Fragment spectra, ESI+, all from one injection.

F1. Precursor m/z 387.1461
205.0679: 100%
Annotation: Likely Mannitol, OCC(O)C(O)C(O)C(O)CO or a close isomer (C6H14O6, [2M+Na]+). This ion alone may not settle the call. Estimated probability 0.72. It comes off at 7.2 min. Energy setting: 35.
Annotated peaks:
  205.0679 = C6H14NaO6+

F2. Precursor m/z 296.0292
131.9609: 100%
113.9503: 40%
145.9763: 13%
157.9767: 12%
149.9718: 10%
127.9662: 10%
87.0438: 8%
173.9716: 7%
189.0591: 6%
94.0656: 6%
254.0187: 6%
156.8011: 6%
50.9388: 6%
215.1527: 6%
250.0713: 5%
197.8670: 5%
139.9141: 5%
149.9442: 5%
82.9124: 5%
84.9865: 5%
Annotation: Likely inorganic or metal-containing ion. Estimated probability 0.65. It comes off at 7.2 min. Energy setting: 35.

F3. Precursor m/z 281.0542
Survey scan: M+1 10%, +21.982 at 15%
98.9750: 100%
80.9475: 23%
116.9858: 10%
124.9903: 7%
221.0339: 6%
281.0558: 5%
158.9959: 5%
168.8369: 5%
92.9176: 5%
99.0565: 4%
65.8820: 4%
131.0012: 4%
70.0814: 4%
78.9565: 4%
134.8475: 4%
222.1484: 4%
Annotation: Likely inorganic or metal-containing ion. Estimated probability 0.65. It comes off at 7.3 min. Energy setting: 35.

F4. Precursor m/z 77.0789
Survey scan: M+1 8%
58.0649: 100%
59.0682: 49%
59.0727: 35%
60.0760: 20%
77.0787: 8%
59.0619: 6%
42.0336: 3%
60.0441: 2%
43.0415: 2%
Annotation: [M+H]+ of C3H9NO, probably Trimethylamine N-oxide, C[N+](C)(C)[O-]. Class: Organonitrogen compounds. What was isolated is the M+1 isotope of that ion. Estimated probability 0.83. It comes off at 7.3 min. Energy setting: 35.

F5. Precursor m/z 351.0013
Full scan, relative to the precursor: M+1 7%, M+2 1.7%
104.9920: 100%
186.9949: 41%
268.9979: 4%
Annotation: Probably not a sample metabolite as such: salt cluster ion, C8H12O8Na5+. Estimated probability 0.97. It comes off at 7.3 min. Energy setting: 35.

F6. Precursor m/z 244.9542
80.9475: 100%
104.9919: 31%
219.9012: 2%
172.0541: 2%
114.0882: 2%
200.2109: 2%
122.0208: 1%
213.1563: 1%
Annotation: Probably not a sample metabolite as such: salt cluster ion, C4H6O4ClNa4+. A better scan would help confirm this. Estimated probability 0.95. It comes off at 7.4 min. Energy setting: 35.

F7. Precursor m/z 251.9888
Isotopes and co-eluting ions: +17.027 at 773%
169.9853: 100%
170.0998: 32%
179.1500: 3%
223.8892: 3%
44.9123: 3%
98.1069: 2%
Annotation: [M+Na]+ of C5H12NO3PS2; best candidate, uncertain: Dimethoate, CNC(=O)CSP(=S)(OC)OC. Estimated probability 0.62. It comes off at 7.4 min. Energy setting: 35.
Structure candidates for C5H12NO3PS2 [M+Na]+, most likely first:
  Dimethoate, CNC(=O)CSP(=S)(OC)OC 0.62
  something else 0.38

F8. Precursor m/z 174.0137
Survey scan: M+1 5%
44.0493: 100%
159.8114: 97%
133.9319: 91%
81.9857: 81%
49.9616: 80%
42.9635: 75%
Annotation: Likely inorganic or metal-containing ion. Estimated probability 0.65. It comes off at 7.5 min. Energy setting: 35.

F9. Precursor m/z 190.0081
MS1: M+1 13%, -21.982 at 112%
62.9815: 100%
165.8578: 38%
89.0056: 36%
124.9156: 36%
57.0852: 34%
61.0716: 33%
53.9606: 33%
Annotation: Likely inorganic or metal-containing ion. Estimated probability 0.65. It comes off at 7.6 min. Energy setting: 35.

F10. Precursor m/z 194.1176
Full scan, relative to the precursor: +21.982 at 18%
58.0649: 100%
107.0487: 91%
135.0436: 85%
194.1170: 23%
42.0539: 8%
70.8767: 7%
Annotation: Losses from the precursor: C3H9N to 135.0436. By mass alone: 107.0487 C7H7O+, 58.0649 C3H8N+. It comes off at 7.6 min. Energy setting: 35.

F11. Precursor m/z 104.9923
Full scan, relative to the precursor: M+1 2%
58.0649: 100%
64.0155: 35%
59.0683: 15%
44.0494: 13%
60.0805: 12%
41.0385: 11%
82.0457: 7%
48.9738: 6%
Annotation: No annotation. It comes off at 7.6 min. Energy setting: 35.

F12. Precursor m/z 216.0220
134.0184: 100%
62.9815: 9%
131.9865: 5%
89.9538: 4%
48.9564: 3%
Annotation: Candidate ion formulas, none certain: C10H6N3OS+ (52% of fragment height). It comes off at 8.0 min. Energy setting: 35.

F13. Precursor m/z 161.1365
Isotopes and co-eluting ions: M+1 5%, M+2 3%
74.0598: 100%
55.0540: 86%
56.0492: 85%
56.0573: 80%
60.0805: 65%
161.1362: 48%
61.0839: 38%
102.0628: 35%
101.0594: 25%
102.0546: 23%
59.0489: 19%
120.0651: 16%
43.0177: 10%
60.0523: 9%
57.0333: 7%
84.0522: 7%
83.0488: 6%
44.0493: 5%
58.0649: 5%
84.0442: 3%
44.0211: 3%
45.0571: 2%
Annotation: Composition C8H18NO2+; not identified further. What was isolated is the M+1 isotope of that ion. Estimated probability 0.98. It comes off at 8.2 min. Energy setting: 35.

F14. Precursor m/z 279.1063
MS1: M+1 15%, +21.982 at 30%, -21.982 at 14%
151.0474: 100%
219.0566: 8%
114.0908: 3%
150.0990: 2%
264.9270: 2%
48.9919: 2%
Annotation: Ion formula probably C10H16N4NaO4+. Estimated probability 0.50. It comes off at 8.2 min. Energy setting: 35.
Annotated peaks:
  151.0474 = C5H8N2NaO2+

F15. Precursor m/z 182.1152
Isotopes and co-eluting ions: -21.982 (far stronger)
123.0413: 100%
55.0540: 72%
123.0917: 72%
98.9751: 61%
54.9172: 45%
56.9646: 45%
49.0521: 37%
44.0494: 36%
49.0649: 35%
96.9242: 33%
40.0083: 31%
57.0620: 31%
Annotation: Composition C8H17NNaO2+; not identified further. This ion alone may not settle the call. Much of the strong signal is not assigned to this ion. It comes off at 8.3 min. Energy setting: 35.

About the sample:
Species: Homo sapiens
MS platform: Thermo Orbitrap Fusion Lumos Tribrid
Method: HILIC positive
Material: bone marrow serum
Clinical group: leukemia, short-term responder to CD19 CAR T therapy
Treatment: CD19 CAR T cell therapy
Time: day 28 after CAR T infusion
Sample metadata: sample source: Bone marrow serum
Title: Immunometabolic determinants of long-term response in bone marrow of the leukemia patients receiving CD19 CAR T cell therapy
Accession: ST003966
